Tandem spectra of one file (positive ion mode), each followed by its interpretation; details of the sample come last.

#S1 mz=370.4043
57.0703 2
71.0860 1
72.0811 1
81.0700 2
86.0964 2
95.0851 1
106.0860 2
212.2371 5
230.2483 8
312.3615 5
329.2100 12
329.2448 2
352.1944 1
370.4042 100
Small ions: 106.0860 C4H12NO2+, 95.0851 C7H11+, 86.0964 C5H12N+, 81.0700 C6H9+, 72.0811 C4H10N+, 71.0860 C5H11+, 57.0703 C4H9+. Commonly read as 86.0964 (leucine or isoleucine immonium), though other structures fit. Elutes at 7.4 min.

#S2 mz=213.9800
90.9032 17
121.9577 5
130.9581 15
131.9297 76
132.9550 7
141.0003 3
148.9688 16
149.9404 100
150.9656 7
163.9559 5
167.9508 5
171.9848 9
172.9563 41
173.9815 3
Likely inorganic or metal-containing ion. Elutes at 7.4 min.

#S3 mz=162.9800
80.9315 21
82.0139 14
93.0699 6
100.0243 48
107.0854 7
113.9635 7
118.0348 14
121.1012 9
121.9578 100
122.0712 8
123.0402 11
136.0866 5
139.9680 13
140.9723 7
Likely inorganic or metal-containing ion. This scan alone may not settle the call. Elutes at 7.4 min.

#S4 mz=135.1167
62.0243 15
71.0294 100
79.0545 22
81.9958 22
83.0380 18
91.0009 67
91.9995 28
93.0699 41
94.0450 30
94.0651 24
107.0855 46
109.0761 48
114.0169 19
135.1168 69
Composition C10H15+; not identified further. May be an in-source fragment. Some main peaks are unassigned, so the spectrum may be mixed. Elutes at 7.4 min.

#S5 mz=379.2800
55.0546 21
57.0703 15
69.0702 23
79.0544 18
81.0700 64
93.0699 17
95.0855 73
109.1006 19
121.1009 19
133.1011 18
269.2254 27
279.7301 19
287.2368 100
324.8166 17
Small ions: 133.1011 C10H13+, 121.1009 C9H13+, 109.1006 C8H13+, 95.0855 C7H11+, 93.0699 C7H9+, 81.0700 C6H9+, 79.0544 C6H7+, 69.0702 C5H9+, 57.0703 C4H9+, 55.0546 C4H7+. Elutes at 7.4 min.

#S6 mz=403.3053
57.0703 42 C4H9+
69.0338 100 C4H5O+
71.0858 35 C5H11+
81.0337 58 C5H5O+
81.0700 24 C6H9+
83.0493 44 C5H7O+
85.0285 22 C4H5O2+
85.1013 24 C6H13+
95.0856 34 C7H11+
99.0441 20 C5H7O2+
111.0441 34 C6H7O2+
129.0546 96 C6H9O3+
147.0652 22 C6H11O4+
385.2950 24 C22H41O5+ (H2O lost)
[M+H]+ of C22H42O6; a weak lead is Span 40, CCCCCCCCCCCCCCCC(=O)OCC(O)C1OCC(O)C1O or something close to it. Likely class: Fatty Acyls. Elutes at 7.4 min.
Structure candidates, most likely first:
Span 40, CCCCCCCCCCCCCCCC(=O)OCC(O)C1OCC(O)C1O as [M+H]+, p=66%
CCCCCCCCCCCCCCCC(=O)OC(C(O)CO)C(O)C(O)CO as [M+H-H2O]+, p=7%
CCCCCCCCCCCCCCCC(=O)OC(CO)C(O)C(O)C(O)CO as [M+H-H2O]+, p=6%
2,3,4,5,6-pentahydroxyhexyl hexadecanoate, CCCCCCCCCCCCCCCC(=O)OCC(O)C(O)C(O)C(O)CO as [M+H-H2O]+, p=5%
CCCCCCCCCCCCCCCC(=O)OC(CO)C1OCC(O)C1O as [M+H]+, p=4%
other, p=12%

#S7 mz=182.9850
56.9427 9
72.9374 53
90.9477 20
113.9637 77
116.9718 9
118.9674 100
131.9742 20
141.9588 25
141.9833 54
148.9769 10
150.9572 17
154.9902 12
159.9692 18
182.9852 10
Likely inorganic or metal-containing ion. Elutes at 7.4 min.

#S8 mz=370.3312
85.0874 3
88.0758 46 C4H10NO+
95.0856 4 C7H11+
106.0863 71 C4H12NO2+
127.0368 3
135.1163 3
187.1337 4
230.2467 4
309.2784 5 C20H37O2+ (C2H7NO lost)
329.2082 100
329.2430 6
330.2112 8
350.9446 3
353.2159 4
Composition C22H44NO3+; not identified further. Likely class: Fatty Acyls. Elutes at 7.3 min.

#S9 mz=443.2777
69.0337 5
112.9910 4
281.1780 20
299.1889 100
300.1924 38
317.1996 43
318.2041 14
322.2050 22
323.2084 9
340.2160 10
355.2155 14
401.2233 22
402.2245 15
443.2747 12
Best ion formula, uncertain: C22H44KO6+. Another ion of the same compound would help confirm this. Some main peaks are unassigned, so the spectrum may be mixed. Elutes at 7.4 min.

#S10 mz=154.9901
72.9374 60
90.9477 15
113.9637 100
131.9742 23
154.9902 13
Likely inorganic or metal-containing ion. Elutes at 7.3 min.

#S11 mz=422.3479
57.0340 26 C3H5O+
57.0703 41 C4H9+
71.0858 37 C5H11+
75.0443 42 C3H7O2+
83.0856 17 C6H11+
85.1013 27 C6H13+
95.0857 35 C7H11+
131.0704 27 C6H11O3+
239.2373 23
313.2731 100 C19H37O3+
321.2102 36
339.2209 53
340.2245 45
387.3115 54 C22H43O5+ (H2O + NH3 lost)
[M+NH4]+ of C22H44O6; a weak lead is [3-(2,3-dihydroxypropoxy)-2-hydroxypropyl] hexadecanoate, CCCCCCCCCCCCCCCC(=O)OCC(O)COCC(O)CO or something close to it. Likely class: Glycerolipids. Elutes at 7.4 min.
Structure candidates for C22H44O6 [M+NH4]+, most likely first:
[3-(2,3-dihydroxypropoxy)-2-hydroxypropyl] hexadecanoate, CCCCCCCCCCCCCCCC(=O)OCC(O)COCC(O)CO, p=35%
[2-(2,3-dihydroxypropoxy)-3-hydroxypropyl] hexadecanoate, CCCCCCCCCCCCCCCC(=O)OCC(CO)OCC(O)CO, p=8%
other, p=57%

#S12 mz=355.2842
67.0546 56 C5H7+
69.0703 44 C5H9+
81.0701 94 C6H9+
83.0857 41 C6H11+
95.0856 100 C7H11+
97.1013 39 C7H13+
109.1013 64 C8H13+
121.1013 43 C9H13+
123.1169 42 C9H15+
245.2262 94 C18H29+
263.2365 73 C18H31O+ (C3H8O3 lost)
308.9002 39
337.2749 41 C21H37O3+ (H2O lost)
355.2830 60 C21H39O4+ (precursor)
Likely formula C21H38O4 ([M+H]+, ion C21H39O4+). Elutes at 7.5 min.

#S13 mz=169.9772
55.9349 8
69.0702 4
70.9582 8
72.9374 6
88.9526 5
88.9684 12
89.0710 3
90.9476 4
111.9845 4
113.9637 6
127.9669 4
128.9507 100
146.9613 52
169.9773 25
Likely inorganic or metal-containing ion. Elutes at 7.4 min.

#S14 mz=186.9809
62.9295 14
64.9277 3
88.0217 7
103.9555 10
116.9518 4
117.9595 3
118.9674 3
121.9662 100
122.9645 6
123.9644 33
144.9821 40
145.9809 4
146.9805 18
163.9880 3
Likely inorganic or metal-containing ion. Elutes at 7.4 min.

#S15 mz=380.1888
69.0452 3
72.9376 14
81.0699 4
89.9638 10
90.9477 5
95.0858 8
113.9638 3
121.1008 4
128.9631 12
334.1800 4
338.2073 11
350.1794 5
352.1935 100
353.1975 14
Mass differences fit CO to 352.1935. Small ions: 95.0858 C7H11+. Formula candidates: C20H30NO4S+ 0.29. Elutes at 7.3 min.

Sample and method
Sample origin: Mus musculus
MS platform: Q Exactive
Extract: methanol-water (4:1)
Strain: C57BL/6N
Health: healthy
Treatment: control (no sleep deprivation)
Material: serum
Method: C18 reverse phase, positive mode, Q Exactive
Project: ONR Primary - plasma
